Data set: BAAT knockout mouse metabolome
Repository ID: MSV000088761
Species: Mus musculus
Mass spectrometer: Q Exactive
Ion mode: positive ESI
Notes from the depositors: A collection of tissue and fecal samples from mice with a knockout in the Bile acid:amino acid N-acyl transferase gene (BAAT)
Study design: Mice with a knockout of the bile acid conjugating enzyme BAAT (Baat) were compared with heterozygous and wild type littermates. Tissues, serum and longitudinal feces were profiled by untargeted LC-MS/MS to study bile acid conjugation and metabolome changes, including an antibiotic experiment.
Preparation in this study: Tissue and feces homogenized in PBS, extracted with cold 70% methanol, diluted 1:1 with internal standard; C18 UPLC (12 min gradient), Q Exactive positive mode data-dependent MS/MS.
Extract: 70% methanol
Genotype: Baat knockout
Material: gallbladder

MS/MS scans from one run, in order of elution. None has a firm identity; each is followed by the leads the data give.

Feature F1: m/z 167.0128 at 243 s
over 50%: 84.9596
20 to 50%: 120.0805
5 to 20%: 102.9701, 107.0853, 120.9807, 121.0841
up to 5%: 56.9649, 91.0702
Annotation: Likely calcium adduct ion: CaC5H7N2O2+.

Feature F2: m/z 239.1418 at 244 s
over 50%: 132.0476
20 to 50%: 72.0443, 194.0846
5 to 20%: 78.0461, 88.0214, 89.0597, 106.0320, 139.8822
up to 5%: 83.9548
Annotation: Best ion formula, uncertain: C15H20NaO+. Another ion of the same compound would help confirm this. Some main peaks are unassigned, so the spectrum may be mixed.

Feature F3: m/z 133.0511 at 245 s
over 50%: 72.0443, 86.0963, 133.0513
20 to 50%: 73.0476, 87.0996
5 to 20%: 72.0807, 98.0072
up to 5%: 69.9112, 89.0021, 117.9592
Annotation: By mass alone: 72.0807 C4H10N+, 72.0443 C3H6NO+. No formula scored well. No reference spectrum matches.

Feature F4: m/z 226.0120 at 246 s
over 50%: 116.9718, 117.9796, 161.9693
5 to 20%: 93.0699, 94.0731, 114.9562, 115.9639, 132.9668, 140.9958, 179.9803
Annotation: Reads as inorganic or metal-containing ion.

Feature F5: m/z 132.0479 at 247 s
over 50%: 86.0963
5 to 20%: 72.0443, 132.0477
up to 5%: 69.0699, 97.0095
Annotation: By mass alone: 72.0443 C3H6NO+. No formula scored well. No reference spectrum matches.

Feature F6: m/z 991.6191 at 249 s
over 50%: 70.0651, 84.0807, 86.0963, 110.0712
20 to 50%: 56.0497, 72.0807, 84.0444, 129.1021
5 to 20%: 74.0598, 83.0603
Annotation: C48H83N10O12+; most likely C24H41N5O6 as [2M+H]+. No structure assigned. Another ion of the same compound would help confirm this.
Peaks:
  129.1021 C6H13N2O+
  110.0712 C5H8N3+
  86.0963 C5H12N+
  84.0807 C5H10N+
  84.0444 C4H6NO+
  83.0603 C4H7N2+
  74.0598 C3H8NO+
  72.0807 C4H10N+
  70.0651 C4H8N+
  56.0497 C3H6N+

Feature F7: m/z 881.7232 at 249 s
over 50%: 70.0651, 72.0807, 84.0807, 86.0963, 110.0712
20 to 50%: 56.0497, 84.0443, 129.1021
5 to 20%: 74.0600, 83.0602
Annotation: By mass alone: 129.1021 C6H13N2O+, 110.0712 C5H8N3+, 86.0963 C5H12N+, 84.0807 C5H10N+, 84.0443 C4H6NO+, 83.0602 C4H7N2+, 74.0600 C3H8NO+, 72.0807 C4H10N+, 70.0651 C4H8N+, 56.0497 C3H6N+. No formula scored well. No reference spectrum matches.

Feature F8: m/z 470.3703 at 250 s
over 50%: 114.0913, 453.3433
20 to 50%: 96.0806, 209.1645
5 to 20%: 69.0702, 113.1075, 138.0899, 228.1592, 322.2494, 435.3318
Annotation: [M+NH4]+ of C24H44N4O4; best candidate, uncertain: O=C1CCCCCNC(=O)CCCCCNC(=O)CCCCCNC(=O)CCCCCN1.
Peaks:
  453.3433 C24H45N4O4+ (loss of NH3)
  435.3318 C24H43N4O3+ (loss of H2O + NH3)
  322.2494 C18H32N3O2+
  228.1592 C12H22NO3+
  209.1645 C12H21N2O+
  114.0913 C6H12NO+
  113.1075 C6H13N2+
  96.0806 C6H10N+
  69.0702 C5H9+
Candidates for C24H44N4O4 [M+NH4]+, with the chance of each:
  O=C1CCCCCNC(=O)CCCCCNC(=O)CCCCCNC(=O)CCCCCN1 61%
  something else 39%

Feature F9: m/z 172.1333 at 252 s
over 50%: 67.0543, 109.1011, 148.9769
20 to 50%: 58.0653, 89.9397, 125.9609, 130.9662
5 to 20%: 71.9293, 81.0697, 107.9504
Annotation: Composition C9H18NO2+; not identified further. Some main peaks are unassigned, so the spectrum may be mixed.

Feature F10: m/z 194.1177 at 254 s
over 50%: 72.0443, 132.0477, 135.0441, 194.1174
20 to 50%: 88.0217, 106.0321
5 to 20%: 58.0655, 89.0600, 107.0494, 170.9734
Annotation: C11H16NO2+; most likely C11H15NO2 as [M+H]+. No structure assigned. This scan alone may not settle the call.
Peaks:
  194.1174 C11H16NO2+ (precursor)
  135.0441 C8H7O2+ (loss of C3H9N)
  107.0494 C7H7O+ (loss of C4H9NO)
  72.0443 C3H6NO+
  58.0655 C3H8N+

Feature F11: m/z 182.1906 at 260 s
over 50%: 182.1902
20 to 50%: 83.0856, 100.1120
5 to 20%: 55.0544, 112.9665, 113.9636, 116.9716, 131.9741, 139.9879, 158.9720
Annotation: Reads as inorganic or metal-containing ion.

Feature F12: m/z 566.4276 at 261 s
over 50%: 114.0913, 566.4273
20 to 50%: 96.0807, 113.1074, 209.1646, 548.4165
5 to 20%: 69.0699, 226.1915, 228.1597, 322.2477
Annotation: Best ion formula, uncertain: C30H56N5O5+.
Peaks:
  566.4273 C30H56N5O5+ (precursor)
  548.4165 C30H54N5O4+ (loss of H2O)
  322.2477 C18H32N3O2+
  228.1597 C12H22NO3+
  226.1915 C12H24N3O+
  209.1646 C12H21N2O+
  114.0913 C6H12NO+
  113.1074 C6H13N2+
  96.0807 C6H10N+
  69.0699 C5H9+
Candidates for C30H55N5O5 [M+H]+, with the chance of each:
  O=C1CCCCCNC(=O)CCCCCNC(=O)CCCCCNC(=O)CCCCCNC(=O)CCCCCN1 48%
  something else 52%

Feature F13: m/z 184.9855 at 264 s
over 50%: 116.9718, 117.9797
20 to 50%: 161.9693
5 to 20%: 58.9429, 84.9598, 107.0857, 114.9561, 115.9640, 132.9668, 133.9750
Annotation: Reads as inorganic or metal-containing ion.

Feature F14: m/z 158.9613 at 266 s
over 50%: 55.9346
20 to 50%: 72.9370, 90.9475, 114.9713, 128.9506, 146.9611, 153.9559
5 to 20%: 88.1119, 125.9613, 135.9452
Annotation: Reads as inorganic or metal-containing ion.

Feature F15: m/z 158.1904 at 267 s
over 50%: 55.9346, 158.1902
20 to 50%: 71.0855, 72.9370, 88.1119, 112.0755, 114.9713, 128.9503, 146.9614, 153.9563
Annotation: Best ion formula, uncertain: C10H24N+. Some main peaks are unassigned, so the spectrum may be mixed.

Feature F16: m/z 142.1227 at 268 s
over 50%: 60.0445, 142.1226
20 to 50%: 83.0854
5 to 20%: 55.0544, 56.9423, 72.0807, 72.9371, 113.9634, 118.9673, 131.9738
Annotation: C8H16NO+; most likely C8H15NO as [M+H]+. No structure assigned.
Peaks:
  142.1226 C8H16NO+ (precursor)
  83.0854 C6H11+ (loss of C2H5NO)
  72.0807 C4H10N+ (loss of C4H6O)
  60.0445 C2H6NO+ (loss of C6H10)
  55.0544 C4H7+ (loss of C4H9NO)
Candidates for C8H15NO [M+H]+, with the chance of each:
  N-Cyclohexylacetamide, CC(=O)NC1CCCCC1 49%
  something else 51%

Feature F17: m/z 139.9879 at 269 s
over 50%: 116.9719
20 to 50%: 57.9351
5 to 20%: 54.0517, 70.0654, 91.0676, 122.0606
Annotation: Reads as inorganic or metal-containing ion. This scan alone may not settle the call.

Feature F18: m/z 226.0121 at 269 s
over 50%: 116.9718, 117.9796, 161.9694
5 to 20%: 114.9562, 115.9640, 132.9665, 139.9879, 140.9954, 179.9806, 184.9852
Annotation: Reads as inorganic or metal-containing ion.

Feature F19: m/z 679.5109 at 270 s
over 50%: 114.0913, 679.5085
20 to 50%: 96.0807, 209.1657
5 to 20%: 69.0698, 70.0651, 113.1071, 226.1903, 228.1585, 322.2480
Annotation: Likely O=C1CCCCCNC(=O)CCCCCNC(=O)CCCCCNC(=O)CCCCCNC(=O)CCCCCNC(=O)CCCCCN1 (C36H66N6O6, [M+H]+).
Peaks:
  679.5085 C36H67N6O6+ (precursor)
  322.2480 C18H32N3O2+
  228.1585 C12H22NO3+
  226.1903 C12H24N3O+
  209.1657 C12H21N2O+
  114.0913 C6H12NO+
  113.1071 C6H13N2+
  96.0807 C6H10N+
  70.0651 C4H8N+
  69.0698 C5H9+
Candidates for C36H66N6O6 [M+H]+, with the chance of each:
  O=C1CCCCCNC(=O)CCCCCNC(=O)CCCCCNC(=O)CCCCCNC(=O)CCCCCNC(=O)CCCCCN1 72%
  something else 28%

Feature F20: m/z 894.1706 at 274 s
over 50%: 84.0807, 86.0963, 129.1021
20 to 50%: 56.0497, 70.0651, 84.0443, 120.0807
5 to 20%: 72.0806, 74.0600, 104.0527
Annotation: By mass alone: 129.1021 C6H13N2O+, 120.0807 C8H10N+, 86.0963 C5H12N+, 84.0807 C5H10N+, 84.0443 C4H6NO+, 74.0600 C3H8NO+, 72.0806 C4H10N+, 70.0651 C4H8N+, 56.0497 C3H6N+. No formula scored well. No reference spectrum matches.

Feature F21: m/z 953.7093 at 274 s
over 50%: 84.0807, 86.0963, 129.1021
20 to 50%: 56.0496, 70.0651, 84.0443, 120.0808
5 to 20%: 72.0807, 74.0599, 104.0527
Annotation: By mass alone: 129.1021 C6H13N2O+, 120.0808 C8H10N+, 86.0963 C5H12N+, 84.0807 C5H10N+, 84.0443 C4H6NO+, 74.0599 C3H8NO+, 72.0807 C4H10N+, 70.0651 C4H8N+, 56.0496 C3H6N+. No formula scored well. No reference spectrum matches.

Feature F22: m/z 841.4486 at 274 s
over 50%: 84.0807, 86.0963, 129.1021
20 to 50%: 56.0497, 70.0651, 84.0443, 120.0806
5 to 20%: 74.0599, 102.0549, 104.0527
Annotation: By mass alone: 129.1021 C6H13N2O+, 120.0806 C8H10N+, 102.0549 C4H8NO2+, 86.0963 C5H12N+, 84.0807 C5H10N+, 84.0443 C4H6NO+, 74.0599 C3H8NO+, 70.0651 C4H8N+, 56.0497 C3H6N+. No formula scored well. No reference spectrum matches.

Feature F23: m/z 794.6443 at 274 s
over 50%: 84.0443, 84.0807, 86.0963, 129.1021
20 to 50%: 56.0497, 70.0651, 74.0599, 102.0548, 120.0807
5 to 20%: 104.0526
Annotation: By mass alone: 129.1021 C6H13N2O+, 120.0807 C8H10N+, 102.0548 C4H8NO2+, 86.0963 C5H12N+, 84.0807 C5H10N+, 84.0443 C4H6NO+, 74.0599 C3H8NO+, 70.0651 C4H8N+, 56.0497 C3H6N+. No formula scored well. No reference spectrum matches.

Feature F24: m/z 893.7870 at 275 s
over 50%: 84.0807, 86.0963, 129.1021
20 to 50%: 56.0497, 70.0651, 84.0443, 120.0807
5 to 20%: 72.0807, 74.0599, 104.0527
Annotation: By mass alone: 129.1021 C6H13N2O+, 120.0807 C8H10N+, 86.0963 C5H12N+, 84.0807 C5H10N+, 84.0443 C4H6NO+, 74.0599 C3H8NO+, 72.0807 C4H10N+, 70.0651 C4H8N+, 56.0497 C3H6N+. No formula scored well. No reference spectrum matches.

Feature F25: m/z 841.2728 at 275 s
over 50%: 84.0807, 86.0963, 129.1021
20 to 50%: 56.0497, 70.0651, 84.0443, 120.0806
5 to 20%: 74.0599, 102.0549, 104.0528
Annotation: By mass alone: 129.1021 C6H13N2O+, 120.0806 C8H10N+, 102.0549 C4H8NO2+, 86.0963 C5H12N+, 84.0807 C5H10N+, 84.0443 C4H6NO+, 74.0599 C3H8NO+, 70.0651 C4H8N+, 56.0497 C3H6N+. No formula scored well. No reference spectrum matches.

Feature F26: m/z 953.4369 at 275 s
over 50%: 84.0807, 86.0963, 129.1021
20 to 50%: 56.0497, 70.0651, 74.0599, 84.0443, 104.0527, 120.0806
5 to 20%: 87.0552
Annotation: By mass alone: 129.1021 C6H13N2O+, 120.0806 C8H10N+, 87.0552 C3H7N2O+, 86.0963 C5H12N+, 84.0807 C5H10N+, 84.0443 C4H6NO+, 74.0599 C3H8NO+, 70.0651 C4H8N+, 56.0497 C3H6N+. No formula scored well. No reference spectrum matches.

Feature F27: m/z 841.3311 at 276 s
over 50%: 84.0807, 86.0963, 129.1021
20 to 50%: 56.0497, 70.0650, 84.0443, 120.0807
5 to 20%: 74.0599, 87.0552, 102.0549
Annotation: By mass alone: 129.1021 C6H13N2O+, 120.0807 C8H10N+, 102.0549 C4H8NO2+, 87.0552 C3H7N2O+, 86.0963 C5H12N+, 84.0807 C5H10N+, 84.0443 C4H6NO+, 74.0599 C3H8NO+, 70.0650 C4H8N+, 56.0497 C3H6N+. No formula scored well. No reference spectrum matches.

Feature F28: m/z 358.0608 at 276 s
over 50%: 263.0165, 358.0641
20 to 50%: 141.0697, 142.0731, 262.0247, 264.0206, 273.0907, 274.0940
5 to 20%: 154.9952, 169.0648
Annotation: Reads as metal adduct ion.

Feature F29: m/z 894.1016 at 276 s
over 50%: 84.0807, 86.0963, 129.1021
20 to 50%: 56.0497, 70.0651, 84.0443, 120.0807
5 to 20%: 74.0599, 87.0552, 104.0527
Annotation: By mass alone: 129.1021 C6H13N2O+, 120.0807 C8H10N+, 87.0552 C3H7N2O+, 86.0963 C5H12N+, 84.0807 C5H10N+, 84.0443 C4H6NO+, 74.0599 C3H8NO+, 70.0651 C4H8N+, 56.0497 C3H6N+. No formula scored well. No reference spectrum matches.

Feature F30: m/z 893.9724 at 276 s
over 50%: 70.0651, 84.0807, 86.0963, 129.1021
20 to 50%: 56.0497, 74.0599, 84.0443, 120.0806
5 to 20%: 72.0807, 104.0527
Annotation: By mass alone: 129.1021 C6H13N2O+, 120.0806 C8H10N+, 86.0963 C5H12N+, 84.0807 C5H10N+, 84.0443 C4H6NO+, 74.0599 C3H8NO+, 72.0807 C4H10N+, 70.0651 C4H8N+, 56.0497 C3H6N+. No formula scored well. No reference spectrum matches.

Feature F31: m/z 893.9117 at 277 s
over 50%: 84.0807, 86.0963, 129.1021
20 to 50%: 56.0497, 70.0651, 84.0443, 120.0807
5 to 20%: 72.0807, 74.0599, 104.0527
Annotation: By mass alone: 129.1021 C6H13N2O+, 120.0807 C8H10N+, 86.0963 C5H12N+, 84.0807 C5H10N+, 84.0443 C4H6NO+, 74.0599 C3H8NO+, 72.0807 C4H10N+, 70.0651 C4H8N+, 56.0497 C3H6N+. No formula scored well. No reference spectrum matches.

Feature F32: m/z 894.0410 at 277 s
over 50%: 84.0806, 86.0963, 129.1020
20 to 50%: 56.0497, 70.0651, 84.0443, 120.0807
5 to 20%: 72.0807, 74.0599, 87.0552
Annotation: By mass alone: 120.0807 C8H10N+, 87.0552 C3H7N2O+, 86.0963 C5H12N+, 84.0806 C5H10N+, 84.0443 C4H6NO+, 74.0599 C3H8NO+, 72.0807 C4H10N+, 70.0651 C4H8N+, 56.0497 C3H6N+. No formula scored well. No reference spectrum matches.

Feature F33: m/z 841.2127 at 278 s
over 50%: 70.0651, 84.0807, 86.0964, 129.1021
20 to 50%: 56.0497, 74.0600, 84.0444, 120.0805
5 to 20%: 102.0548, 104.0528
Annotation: By mass alone: 129.1021 C6H13N2O+, 120.0805 C8H10N+, 102.0548 C4H8NO2+, 86.0964 C5H12N+, 84.0807 C5H10N+, 84.0444 C4H6NO+, 74.0600 C3H8NO+, 70.0651 C4H8N+, 56.0497 C3H6N+. No formula scored well. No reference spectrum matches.

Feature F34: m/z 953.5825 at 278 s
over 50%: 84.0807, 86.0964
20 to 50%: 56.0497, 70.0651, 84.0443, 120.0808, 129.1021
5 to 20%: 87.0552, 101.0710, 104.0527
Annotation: By mass alone: 129.1021 C6H13N2O+, 120.0808 C8H10N+, 101.0710 C4H9N2O+, 87.0552 C3H7N2O+, 86.0964 C5H12N+, 84.0807 C5H10N+, 84.0443 C4H6NO+, 70.0651 C4H8N+, 56.0497 C3H6N+. No formula scored well. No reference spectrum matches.
